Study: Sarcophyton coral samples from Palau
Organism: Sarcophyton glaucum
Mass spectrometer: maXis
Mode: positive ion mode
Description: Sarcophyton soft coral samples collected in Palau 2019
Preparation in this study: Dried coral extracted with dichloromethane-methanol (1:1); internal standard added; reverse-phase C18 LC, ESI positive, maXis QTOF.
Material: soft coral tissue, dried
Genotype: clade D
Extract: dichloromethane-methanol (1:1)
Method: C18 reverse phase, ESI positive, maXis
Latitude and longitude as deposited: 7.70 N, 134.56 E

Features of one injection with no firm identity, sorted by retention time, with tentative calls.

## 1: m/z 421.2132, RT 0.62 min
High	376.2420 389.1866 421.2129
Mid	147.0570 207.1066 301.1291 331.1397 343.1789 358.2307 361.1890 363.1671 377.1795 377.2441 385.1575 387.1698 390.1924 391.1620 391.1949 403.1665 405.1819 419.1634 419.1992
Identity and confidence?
Losses from the precursor: CH4O to 389.1866.

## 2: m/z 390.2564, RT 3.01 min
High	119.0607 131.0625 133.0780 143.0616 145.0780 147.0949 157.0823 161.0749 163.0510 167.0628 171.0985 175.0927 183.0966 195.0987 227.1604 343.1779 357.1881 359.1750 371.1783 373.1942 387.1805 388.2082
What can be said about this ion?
Fragments with one fitting formula: 119.0607 C7H7N2+.

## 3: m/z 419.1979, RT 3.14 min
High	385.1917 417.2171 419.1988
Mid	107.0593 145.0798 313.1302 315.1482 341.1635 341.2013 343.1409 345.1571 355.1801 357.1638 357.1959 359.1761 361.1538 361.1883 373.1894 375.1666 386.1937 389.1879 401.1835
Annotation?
Losses from the precursor: C2H4O2 to 359.1761, CH2O2 + H2O to 355.1801.

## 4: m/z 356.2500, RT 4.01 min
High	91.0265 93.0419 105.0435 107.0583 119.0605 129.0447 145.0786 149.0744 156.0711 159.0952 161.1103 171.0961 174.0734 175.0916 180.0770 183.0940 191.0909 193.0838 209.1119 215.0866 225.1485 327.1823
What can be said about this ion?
Fragments with one fitting formula: 129.0447 C8H5N2+, 119.0605 C7H7N2+.

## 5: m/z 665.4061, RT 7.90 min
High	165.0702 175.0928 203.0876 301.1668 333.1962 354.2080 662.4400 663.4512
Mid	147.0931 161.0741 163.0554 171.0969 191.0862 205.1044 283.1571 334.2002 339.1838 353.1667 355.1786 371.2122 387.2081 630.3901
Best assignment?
Fragments with one fitting formula: 165.0702 C13H9+.
